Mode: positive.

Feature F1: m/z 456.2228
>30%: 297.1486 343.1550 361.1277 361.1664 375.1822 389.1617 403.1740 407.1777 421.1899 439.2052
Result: Ion formula C22H34NO9+; adduct and structure open. Eluted at 6.9 min.

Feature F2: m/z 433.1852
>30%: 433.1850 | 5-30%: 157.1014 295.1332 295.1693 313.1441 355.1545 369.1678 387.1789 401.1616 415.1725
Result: Best ion formula, uncertain: C23H29O8+. Confidence 0.66. Eluted at 6.9 min.
Assigned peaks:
  m/z 157.1014 C12H13+
  m/z 295.1332 C19H19O3+
  m/z 295.1693 C20H23O2+
  m/z 313.1441 C19H21O4+
  m/z 355.1545 C21H23O5+ (C2H6O3 lost)
  m/z 433.1850 precursor
Possible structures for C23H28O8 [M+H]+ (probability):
  Salvinorin A, COC(=O)C1CC(OC(C)=O)C(=O)C2C1(C)CCC1C(=O)OC(c3ccoc3)CC12C: 24%
  other: 76%

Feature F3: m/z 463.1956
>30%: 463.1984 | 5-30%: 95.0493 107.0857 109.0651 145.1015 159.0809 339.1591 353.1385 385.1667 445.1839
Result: Best ion formula, uncertain: C24H31O9+. Confidence 0.54. Eluted at 6.9 min.
Assigned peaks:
  m/z 95.0493 C6H7O+
  m/z 107.0857 C8H11+
  m/z 109.0651 C7H9O+
  m/z 145.1015 C11H13+
  m/z 159.0809 C11H11O+
  m/z 339.1591 C21H23O4+
  m/z 353.1385 C21H21O5+
  m/z 463.1984 precursor

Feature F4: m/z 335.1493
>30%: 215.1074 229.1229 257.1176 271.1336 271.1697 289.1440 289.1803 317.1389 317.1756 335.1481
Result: Ion C18H23O6+, likely [M+H]+ of C18H22O6; structure open. Confidence 0.73. Eluted at 7.0 min.
Assigned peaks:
  m/z 215.1074 C14H15O2+
  m/z 229.1229 C15H17O2+
  m/z 257.1176 C16H17O3+ (C2H6O3 lost)
  m/z 271.1336 C17H19O3+ (CH2O2 + H2O lost)
  m/z 289.1440 C17H21O4+ (CH2O2 lost)
  m/z 317.1389 C18H21O5+ (H2O lost)
  m/z 335.1481 precursor

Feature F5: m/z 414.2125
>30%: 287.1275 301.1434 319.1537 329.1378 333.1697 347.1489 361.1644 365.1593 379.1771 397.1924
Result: Ion C20H32NO8+, likely [M+NH4]+ of C20H28O8; structure open. Confidence 0.97. Eluted at 7.0 min.
Assigned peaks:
  m/z 287.1275 C17H19O4+
  m/z 301.1434 C18H21O4+
  m/z 319.1537 C18H23O5+ (C2H9NO3 lost)
  m/z 329.1378 C19H21O5+ (CH11NO3 lost)
  m/z 333.1697 C19H25O5+ (CH7NO3 lost)
  m/z 347.1489 C19H23O6+ (CH9NO2 lost)
  m/z 361.1644 C20H25O6+ (2 H2O + NH3 lost)
  m/z 365.1593 C19H25O7+ (CH7NO lost)

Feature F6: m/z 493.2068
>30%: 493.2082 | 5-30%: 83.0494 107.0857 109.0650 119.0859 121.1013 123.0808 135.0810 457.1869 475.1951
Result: Ion C25H33O10+, likely [M+H]+ of C25H32O10; structure open. Confidence 0.83. Eluted at 7.1 min.
Assigned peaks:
  m/z 83.0494 C5H7O+
  m/z 107.0857 C8H11+
  m/z 109.0650 C7H9O+
  m/z 119.0859 C9H11+
  m/z 121.1013 C9H13+
  m/z 123.0808 C8H11O+
  m/z 135.0810 C9H11O+
  m/z 457.1869 C25H29O8+ (2 H2O lost)
  m/z 493.2082 precursor

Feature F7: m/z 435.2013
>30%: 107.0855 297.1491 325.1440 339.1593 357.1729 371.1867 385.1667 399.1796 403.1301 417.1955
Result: Ion C23H31O8+, likely [M+H]+ of C23H30O8; structure open. Confidence 0.91. Eluted at 7.2 min.
Assigned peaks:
  m/z 107.0855 C8H11+
  m/z 297.1491 C19H21O3+
  m/z 325.1440 C20H21O4+
  m/z 339.1593 C21H23O4+ (C2H8O4 lost)
  m/z 371.1867 C22H27O5+ (CH2O2 + H2O lost)
  m/z 399.1796 C23H27O6+ (2 H2O lost)

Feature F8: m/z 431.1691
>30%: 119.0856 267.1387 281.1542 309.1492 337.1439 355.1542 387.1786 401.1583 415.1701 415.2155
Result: Best ion formula, uncertain: C21H28NaO8+. Another ion of the same compound would help confirm this. Confidence 0.63. Eluted at 7.3 min.
Assigned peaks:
  m/z 119.0856 C9H11+
  m/z 267.1387 C18H19O2+
  m/z 281.1542 C19H21O2+
  m/z 309.1492 C20H21O3+
  m/z 337.1439 C21H21O4+ (H7NaO4 lost)
  m/z 355.1542 C21H23O5+ (H5NaO3 lost)
  m/z 387.1786 C20H28NaO6+ (CO2 lost)
  m/z 401.1583 C20H26NaO7+ (CH2O lost)

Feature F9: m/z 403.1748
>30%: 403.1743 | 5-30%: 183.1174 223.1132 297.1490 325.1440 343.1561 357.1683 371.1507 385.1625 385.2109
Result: Best ion formula, uncertain: C22H27O7+. Confidence 0.89. Eluted at 7.3 min.
Assigned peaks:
  m/z 183.1174 C14H15+
  m/z 297.1490 C19H21O3+
  m/z 325.1440 C20H21O4+ (C2H6O3 lost)
  m/z 371.1507 C21H23O6+ (CH4O lost)
  m/z 403.1743 precursor

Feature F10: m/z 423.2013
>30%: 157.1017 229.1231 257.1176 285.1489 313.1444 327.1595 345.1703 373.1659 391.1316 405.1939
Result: Ion C22H31O8+, likely [M+H]+ of C22H30O8; structure open. Confidence 0.86. Eluted at 7.4 min.
Assigned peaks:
  m/z 157.1017 C12H13+
  m/z 229.1231 C15H17O2+
  m/z 257.1176 C16H17O3+
  m/z 285.1489 C18H21O3+
  m/z 313.1444 C19H21O4+
  m/z 327.1595 C20H23O4+ (C2H8O4 lost)
  m/z 345.1703 C20H25O5+ (C2H6O3 lost)
  m/z 373.1659 C21H25O6+ (CH6O2 lost)

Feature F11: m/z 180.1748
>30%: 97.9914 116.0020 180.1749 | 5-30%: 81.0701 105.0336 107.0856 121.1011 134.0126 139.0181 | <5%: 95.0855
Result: Ion formula C12H22N+; adduct and structure open. This scan alone may not settle the call. Much of the strong signal is not assigned to this ion. Eluted at 7.4 min.

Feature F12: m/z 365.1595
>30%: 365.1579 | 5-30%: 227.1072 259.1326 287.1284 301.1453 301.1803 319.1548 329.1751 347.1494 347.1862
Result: Ion C19H25O7+, likely [M+H]+ of C19H24O7; structure open. Confidence 0.73. Eluted at 7.4 min.
Assigned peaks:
  m/z 227.1072 C15H15O2+
  m/z 259.1326 C16H19O3+
  m/z 287.1284 C17H19O4+ (C2H6O3 lost)
  m/z 319.1548 C18H23O5+ (CH2O2 lost)
  m/z 347.1494 C19H23O6+ (H2O lost)
  m/z 365.1579 precursor

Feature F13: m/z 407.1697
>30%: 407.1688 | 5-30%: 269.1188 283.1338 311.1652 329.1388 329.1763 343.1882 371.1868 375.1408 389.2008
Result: Ion C21H27O8+, likely [M+H]+ of C21H26O8; structure open. Confidence 0.85. Eluted at 7.5 min.
Assigned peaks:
  m/z 283.1338 C18H19O3+
  m/z 311.1652 C20H23O3+ (CH4O5 lost)
  m/z 329.1388 C19H21O5+ (C2H6O3 lost)
  m/z 329.1763 C20H25O4+ (CH2O4 lost)
  m/z 407.1688 precursor

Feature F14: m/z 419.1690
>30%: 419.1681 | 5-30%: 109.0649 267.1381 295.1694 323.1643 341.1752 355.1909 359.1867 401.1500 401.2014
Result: Best ion formula, uncertain: C22H27O8+. This scan alone may not settle the call. Confidence 0.86. Eluted at 7.6 min.
Assigned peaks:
  m/z 109.0649 C7H9O+
  m/z 267.1381 C18H19O2+
  m/z 295.1694 C20H23O2+
  m/z 323.1643 C21H23O3+ (CH4O5 lost)
  m/z 341.1752 C21H25O4+ (CH2O4 lost)
  m/z 419.1681 precursor

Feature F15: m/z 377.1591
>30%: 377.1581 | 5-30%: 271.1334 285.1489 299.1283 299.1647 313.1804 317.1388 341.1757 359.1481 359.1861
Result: Ion formula C20H25O7+; adduct and structure open. Possibly formed in the source. Confidence 1.00. Eluted at 7.6 min.
Assigned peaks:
  m/z 271.1334 C17H19O3+
  m/z 285.1489 C18H21O3+ (C2H4O4 lost)
  m/z 299.1283 C18H19O4+ (C2H6O3 lost)
  m/z 299.1647 C19H23O3+ (CH2O4 lost)
  m/z 317.1388 C18H21O5+ (C2H4O2 lost)
  m/z 359.1481 C20H23O6+ (H2O lost)
  m/z 377.1581 precursor

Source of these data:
Source given for the study: environmental samples
MS platform: Q Exactive
Study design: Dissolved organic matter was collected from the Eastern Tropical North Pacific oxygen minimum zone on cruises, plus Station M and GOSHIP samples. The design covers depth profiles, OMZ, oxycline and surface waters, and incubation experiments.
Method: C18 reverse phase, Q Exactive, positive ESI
Extract: solid phase extraction (PPL), methanol
Material: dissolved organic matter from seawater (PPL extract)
Study: Lab ETNP 2017 and 2018
